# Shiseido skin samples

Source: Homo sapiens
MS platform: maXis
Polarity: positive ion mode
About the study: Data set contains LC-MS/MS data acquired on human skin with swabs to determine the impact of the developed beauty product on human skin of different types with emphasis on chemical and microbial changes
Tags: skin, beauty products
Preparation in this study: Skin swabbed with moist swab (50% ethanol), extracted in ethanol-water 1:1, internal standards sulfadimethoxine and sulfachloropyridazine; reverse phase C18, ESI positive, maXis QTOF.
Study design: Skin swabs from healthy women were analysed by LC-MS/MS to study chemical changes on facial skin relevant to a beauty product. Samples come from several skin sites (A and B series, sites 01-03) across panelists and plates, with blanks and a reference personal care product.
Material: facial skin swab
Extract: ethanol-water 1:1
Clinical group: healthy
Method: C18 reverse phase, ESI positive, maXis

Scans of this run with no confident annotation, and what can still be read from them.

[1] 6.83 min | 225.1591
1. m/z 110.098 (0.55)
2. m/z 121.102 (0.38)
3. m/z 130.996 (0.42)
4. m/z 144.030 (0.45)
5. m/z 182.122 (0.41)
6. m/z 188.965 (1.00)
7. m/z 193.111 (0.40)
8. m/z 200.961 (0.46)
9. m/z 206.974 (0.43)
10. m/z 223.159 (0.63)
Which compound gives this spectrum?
Small ions: 121.102 C9H13+, 110.098 C7H12N+.

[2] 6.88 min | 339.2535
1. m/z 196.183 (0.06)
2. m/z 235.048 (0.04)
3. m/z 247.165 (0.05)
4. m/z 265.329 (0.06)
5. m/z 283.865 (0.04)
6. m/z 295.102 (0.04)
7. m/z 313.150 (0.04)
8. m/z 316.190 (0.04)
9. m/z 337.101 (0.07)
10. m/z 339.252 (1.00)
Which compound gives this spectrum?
Ion formula C18H36NaO4+; adduct and structure open. This ion alone may not settle the call.

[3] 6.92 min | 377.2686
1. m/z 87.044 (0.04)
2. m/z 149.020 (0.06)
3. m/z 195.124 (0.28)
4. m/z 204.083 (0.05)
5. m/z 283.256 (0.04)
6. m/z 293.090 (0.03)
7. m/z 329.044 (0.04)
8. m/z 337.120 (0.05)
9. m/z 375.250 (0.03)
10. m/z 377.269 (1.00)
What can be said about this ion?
Ion formula C21H38NaO4+; adduct and structure open. This ion alone may not settle the call.

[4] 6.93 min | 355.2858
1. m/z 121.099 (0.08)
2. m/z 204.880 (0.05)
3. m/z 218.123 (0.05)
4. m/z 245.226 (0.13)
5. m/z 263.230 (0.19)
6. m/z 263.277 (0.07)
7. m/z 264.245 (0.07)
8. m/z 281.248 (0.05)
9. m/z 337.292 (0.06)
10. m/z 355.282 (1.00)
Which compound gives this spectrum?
Tentative composition C21H39O4+. This scan alone may not settle the call.

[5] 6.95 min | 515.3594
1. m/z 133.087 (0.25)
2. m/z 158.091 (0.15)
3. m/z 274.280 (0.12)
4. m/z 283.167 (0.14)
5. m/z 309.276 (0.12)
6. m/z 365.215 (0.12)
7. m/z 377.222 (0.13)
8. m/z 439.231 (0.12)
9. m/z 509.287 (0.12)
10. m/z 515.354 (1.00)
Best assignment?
Tentative composition C26H52NaO8+. This ion alone may not settle the call.

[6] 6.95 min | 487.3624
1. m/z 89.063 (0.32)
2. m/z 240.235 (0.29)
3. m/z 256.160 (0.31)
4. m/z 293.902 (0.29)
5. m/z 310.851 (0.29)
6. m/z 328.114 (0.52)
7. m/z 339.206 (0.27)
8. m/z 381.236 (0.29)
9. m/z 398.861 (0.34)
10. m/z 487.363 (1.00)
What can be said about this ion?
Ion formula C25H52NaO7+; adduct and structure open. This ion alone may not settle the call. Some main peaks are unassigned, so the spectrum may be mixed.

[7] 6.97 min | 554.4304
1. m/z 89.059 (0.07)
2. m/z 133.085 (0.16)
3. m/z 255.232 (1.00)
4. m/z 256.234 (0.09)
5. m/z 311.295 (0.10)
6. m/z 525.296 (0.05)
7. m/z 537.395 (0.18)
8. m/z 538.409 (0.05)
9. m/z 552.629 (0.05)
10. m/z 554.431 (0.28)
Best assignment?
Likely CCCCCCCCCCCCCC(=O)OCCOCCOCCOCCOCCOCCOCCO or a close isomer (C28H56O9, [M+NH4]+). Likely class: Fatty Acyls.
Peaks: 89.059: C4H9O2+ | 133.085: C6H13O3+ | 255.232: C16H31O2+ | 537.395: C28H57O9+ | 554.431: C28H60NO9+ precursor
Chance of each structure for C28H56O9 [M+NH4]+: CCCCCCCCCCCCCC(=O)OCCOCCOCCOCCOCCOCCOCCO, p=0.70 | other, p=0.30

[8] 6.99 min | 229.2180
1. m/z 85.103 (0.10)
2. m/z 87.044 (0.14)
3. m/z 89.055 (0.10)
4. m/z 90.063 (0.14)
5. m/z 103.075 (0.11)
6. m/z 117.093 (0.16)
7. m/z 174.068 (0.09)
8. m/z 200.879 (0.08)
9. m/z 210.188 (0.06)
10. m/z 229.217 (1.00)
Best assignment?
Ion formula C14H29O2+; adduct and structure open. This scan alone may not settle the call.

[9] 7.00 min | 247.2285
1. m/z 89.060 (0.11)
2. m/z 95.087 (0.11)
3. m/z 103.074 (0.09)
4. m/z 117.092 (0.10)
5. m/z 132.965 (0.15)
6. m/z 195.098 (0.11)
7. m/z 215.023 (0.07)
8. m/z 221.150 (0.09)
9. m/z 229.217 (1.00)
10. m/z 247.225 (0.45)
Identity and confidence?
Tentative composition C14H31O3+. This scan alone may not settle the call.
Peaks: 95.087: C7H11+ | 103.074: C5H11O2+ | 117.092: C6H13O2+ | 229.217: C14H29O2+ | 247.225: C14H31O3+ precursor

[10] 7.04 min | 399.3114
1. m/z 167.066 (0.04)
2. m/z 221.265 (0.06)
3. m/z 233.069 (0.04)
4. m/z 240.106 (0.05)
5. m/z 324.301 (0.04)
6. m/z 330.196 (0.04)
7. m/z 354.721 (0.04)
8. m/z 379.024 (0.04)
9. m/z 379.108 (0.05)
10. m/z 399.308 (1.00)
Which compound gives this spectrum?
Tentative composition C21H44NaO5+. This ion alone may not settle the call.

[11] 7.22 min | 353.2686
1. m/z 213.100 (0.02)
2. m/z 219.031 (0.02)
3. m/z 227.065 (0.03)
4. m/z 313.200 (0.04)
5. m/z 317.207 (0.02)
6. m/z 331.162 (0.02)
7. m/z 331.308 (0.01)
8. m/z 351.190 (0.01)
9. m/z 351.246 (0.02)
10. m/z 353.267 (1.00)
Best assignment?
Ion formula C19H38NaO4+; adduct and structure open. This ion alone may not settle the call.

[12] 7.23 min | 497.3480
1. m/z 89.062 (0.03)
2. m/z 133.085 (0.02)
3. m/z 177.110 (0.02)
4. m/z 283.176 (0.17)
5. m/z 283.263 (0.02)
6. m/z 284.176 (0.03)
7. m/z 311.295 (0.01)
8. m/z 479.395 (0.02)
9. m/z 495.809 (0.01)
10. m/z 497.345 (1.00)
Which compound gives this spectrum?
Tentative composition C28H49O7+.
Peaks: 283.176: C12H27O7+ | 283.263: C18H35O2+ | 311.295: C20H39O2+ | 497.345: C28H49O7+ precursor

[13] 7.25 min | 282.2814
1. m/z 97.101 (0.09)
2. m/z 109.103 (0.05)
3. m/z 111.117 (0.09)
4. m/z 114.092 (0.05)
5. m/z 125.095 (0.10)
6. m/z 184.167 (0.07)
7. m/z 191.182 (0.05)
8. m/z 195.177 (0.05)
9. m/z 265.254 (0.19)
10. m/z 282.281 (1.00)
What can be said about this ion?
Likely formula C18H35NO ([M+H]+, ion C18H36NO+).
Peaks: 97.101: C7H13+ | 109.103: C8H13+ | 111.117: C8H15+ | 114.092: C6H12NO+ | 125.095: C8H13O+ | 195.177: C13H23O+ | 265.254: C18H33O+ | 282.281: C18H36NO+ precursor

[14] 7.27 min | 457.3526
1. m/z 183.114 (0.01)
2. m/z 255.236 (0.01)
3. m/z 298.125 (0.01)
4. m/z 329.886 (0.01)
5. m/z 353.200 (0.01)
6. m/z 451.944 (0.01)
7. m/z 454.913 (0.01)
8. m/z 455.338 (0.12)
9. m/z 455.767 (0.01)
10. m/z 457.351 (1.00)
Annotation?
Tentative composition C26H49O6+. This scan alone may not settle the call.

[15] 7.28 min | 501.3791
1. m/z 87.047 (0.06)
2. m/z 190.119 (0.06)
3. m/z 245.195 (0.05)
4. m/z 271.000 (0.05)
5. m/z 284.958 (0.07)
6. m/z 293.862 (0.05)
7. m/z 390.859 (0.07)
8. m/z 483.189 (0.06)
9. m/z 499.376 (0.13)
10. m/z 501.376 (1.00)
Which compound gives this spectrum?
Tentative composition C26H54NaO7+. This ion alone may not settle the call.

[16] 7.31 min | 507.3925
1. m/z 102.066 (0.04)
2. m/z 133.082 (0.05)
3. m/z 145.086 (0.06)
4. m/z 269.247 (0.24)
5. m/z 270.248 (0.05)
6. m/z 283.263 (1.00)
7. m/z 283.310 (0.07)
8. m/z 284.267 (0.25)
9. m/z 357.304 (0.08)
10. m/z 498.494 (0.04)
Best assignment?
Tentative composition C27H55O8+.
Peaks: 145.086: C7H13O3+ | 269.247: C17H33O2+ | 283.263: C18H35O2+ | 357.304: C21H41O4+
Chance of each structure for C27H54O8 [M+H]+: CCCCCCCCCCCCCCCC(=O)OCCOCC(O)COCCOCCOCCO (in silico), p=0.14 | other, p=0.86

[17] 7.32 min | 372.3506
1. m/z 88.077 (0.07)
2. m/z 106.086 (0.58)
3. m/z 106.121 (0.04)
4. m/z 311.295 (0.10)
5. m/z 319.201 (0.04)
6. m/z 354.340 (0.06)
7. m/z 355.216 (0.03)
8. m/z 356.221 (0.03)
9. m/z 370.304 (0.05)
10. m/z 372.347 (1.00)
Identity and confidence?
Tentative composition C22H46NO3+. This scan alone may not settle the call.
Peaks: 88.077: C4H10NO+ | 106.086: C4H12NO2+ | 311.295: C20H39O2+ | 354.340: C22H44NO2+ | 372.347: C22H46NO3+ precursor

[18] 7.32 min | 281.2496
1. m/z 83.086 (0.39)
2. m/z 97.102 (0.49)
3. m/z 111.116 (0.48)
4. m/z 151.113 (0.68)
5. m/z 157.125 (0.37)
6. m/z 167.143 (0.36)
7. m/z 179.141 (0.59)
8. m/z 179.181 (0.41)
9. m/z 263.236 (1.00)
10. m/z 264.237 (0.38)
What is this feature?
Tentative composition C18H33O2+.
Peaks: 83.086: C6H11+ | 97.102: C7H13+ | 111.116: C8H15+ | 151.113: C10H15O+ | 167.143: C11H19O+ | 179.181: C13H23+ | 263.236: C18H31O+

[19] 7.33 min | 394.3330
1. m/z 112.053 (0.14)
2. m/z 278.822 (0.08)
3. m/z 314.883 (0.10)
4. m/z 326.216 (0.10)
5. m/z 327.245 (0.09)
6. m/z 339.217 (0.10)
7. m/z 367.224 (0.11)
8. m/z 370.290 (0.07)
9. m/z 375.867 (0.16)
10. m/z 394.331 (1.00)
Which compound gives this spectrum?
Ion formula C22H45NNaO3+; adduct and structure open. This ion alone may not settle the call.

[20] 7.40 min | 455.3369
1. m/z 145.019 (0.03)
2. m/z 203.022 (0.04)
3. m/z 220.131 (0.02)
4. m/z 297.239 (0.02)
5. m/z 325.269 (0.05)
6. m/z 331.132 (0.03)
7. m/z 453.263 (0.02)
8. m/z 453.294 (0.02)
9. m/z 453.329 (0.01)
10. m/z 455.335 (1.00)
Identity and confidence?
Tentative composition C24H48NaO6+. This ion alone may not settle the call.

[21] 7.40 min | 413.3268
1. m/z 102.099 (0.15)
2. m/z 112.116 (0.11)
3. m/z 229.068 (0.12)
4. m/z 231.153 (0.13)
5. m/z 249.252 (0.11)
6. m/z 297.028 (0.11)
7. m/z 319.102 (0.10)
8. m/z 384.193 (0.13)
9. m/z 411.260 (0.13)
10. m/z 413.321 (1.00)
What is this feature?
Tentative composition C22H46NaO5+. This ion alone may not settle the call.

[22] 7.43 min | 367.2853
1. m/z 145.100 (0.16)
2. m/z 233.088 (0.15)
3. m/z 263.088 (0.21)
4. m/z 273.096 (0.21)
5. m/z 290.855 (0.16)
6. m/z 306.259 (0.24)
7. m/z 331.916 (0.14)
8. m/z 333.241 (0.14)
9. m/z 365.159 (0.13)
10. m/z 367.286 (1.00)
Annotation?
Tentative composition C20H40NaO4+. This ion alone may not settle the call.

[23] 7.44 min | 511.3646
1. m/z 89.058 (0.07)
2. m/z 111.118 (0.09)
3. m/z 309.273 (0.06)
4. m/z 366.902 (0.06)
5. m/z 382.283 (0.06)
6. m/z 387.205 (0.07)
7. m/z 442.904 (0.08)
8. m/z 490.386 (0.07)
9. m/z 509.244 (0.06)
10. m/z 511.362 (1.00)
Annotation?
Small ions: 111.118 C8H15+, 89.058 C4H9O2+.

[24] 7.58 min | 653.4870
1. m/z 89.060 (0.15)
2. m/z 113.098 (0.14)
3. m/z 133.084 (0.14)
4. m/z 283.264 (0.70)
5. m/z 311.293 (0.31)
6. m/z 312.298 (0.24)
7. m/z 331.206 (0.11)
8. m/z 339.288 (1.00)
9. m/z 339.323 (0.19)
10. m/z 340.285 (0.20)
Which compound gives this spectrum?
Tentatively CCCCCCCCCCCCCCCC(=O)OCCOCCOCCOCCOCCOCCOCCOCCOCCO or a related isomer (C34H68O11, [M+H]+). This scan alone may not settle the call.
Peaks: 89.060: C4H9O2+ | 113.098: C7H13O+ | 133.084: C6H13O3+ | 283.264: C18H35O2+ | 311.293: C20H39O2+ | 331.206: C24H27O+ | 339.288: C21H39O3+ | 339.323: C22H43O2+
Chance of each structure for C34H68O11 [M+H]+: CCCCCCCCCCCCCCCC(=O)OCCOCCOCCOCCOCCOCCOCCOCCOCCO, p=0.58 | other, p=0.42

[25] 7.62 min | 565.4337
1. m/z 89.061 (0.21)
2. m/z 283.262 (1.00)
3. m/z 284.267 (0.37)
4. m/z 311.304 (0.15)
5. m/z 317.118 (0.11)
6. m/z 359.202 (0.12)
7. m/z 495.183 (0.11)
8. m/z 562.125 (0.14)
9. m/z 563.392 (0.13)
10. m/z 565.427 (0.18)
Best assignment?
Tentative composition C30H61O9+. This scan alone may not settle the call.

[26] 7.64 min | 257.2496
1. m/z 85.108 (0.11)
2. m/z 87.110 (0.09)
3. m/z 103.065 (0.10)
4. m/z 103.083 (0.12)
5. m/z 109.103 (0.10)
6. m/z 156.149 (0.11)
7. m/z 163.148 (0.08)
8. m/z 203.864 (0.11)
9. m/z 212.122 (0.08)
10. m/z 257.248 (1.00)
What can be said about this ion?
Tentative composition C16H33O2+. This scan alone may not settle the call.

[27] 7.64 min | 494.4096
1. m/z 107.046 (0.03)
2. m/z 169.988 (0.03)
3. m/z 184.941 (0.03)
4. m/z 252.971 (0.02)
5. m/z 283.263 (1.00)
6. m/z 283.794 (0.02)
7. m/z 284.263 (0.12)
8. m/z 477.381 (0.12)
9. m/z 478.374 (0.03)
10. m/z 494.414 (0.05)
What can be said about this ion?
Ion formula C26H56NO7+; adduct and structure open. Some main peaks are unassigned, so the spectrum may be mixed.

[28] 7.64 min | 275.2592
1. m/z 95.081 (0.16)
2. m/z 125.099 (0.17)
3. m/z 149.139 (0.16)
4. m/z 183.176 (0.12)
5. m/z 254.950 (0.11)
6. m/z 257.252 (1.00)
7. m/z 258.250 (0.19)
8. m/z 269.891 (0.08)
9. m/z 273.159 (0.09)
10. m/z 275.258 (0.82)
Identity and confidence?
Tentative composition C16H35O3+. This scan alone may not settle the call.

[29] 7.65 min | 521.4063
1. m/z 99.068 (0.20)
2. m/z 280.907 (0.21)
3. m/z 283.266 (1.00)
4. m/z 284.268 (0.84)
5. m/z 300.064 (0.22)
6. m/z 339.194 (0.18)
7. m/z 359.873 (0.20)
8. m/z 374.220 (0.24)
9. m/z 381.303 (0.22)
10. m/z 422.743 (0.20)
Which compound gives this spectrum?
Tentatively CCCCCCCCCCCCCCCC(=O)OCCOCCOCCOCCOCCOCCO or a related isomer (C28H56O8, [M+H]+). This scan alone may not settle the call.
Peaks: 283.266: C18H35O2+
Chance of each structure for C28H56O8 [M+H]+: CCCCCCCCCCCCCCCC(=O)OCCOCCOCCOCCOCCOCCO, p=0.61 | other, p=0.39

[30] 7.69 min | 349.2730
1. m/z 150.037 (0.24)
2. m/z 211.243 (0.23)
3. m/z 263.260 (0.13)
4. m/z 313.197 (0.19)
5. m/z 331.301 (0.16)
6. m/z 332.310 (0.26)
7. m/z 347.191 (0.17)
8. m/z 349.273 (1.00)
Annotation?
Tentative composition C20H38NaO3+. This ion alone may not settle the call.

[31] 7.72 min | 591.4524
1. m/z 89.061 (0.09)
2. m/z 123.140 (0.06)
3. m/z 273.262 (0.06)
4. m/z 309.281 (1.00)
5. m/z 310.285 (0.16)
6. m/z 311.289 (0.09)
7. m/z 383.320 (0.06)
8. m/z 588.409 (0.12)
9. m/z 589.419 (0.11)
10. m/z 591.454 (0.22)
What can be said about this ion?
Likely formula C32H62O9 ([M+H]+, ion C32H63O9+). This scan alone may not settle the call.
Peaks: 309.281: C20H37O2+ | 383.320: C23H43O4+ | 591.454: C32H63O9+ precursor
Chance of each structure for C32H62O9 [M+H]+: CCCCCCCCC=CCCCCCCCC(=O)OCCOCCOCCOCCOCCOCCOCCO (in silico), p=0.13 | other, p=0.87

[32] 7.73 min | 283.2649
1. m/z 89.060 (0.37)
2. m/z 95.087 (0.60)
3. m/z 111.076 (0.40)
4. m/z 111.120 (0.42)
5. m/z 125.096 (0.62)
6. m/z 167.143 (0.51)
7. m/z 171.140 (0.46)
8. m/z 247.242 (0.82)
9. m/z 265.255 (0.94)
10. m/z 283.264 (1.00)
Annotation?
Tentative composition C18H35O2+.
Peaks: 95.087: C7H11+ | 125.096: C8H13O+ | 167.143: C11H19O+ | 247.242: C18H31+ | 265.255: C18H33O+ | 283.264: C18H35O2+ precursor

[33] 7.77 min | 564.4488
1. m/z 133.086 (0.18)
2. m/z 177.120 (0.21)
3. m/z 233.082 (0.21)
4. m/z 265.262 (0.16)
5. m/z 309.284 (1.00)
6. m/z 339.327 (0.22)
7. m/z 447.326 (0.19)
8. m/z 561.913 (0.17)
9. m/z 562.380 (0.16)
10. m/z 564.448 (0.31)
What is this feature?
Tentative composition C30H62NO8+. Some main peaks are unassigned, so the spectrum may be mixed.

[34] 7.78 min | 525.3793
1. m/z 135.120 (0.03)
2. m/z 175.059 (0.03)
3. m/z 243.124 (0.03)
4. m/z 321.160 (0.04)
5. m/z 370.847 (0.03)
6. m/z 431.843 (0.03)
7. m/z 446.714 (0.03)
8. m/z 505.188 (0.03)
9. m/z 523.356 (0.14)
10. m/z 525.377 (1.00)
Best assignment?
Ion formula C28H54NaO7+; adduct and structure open. This scan alone may not settle the call.
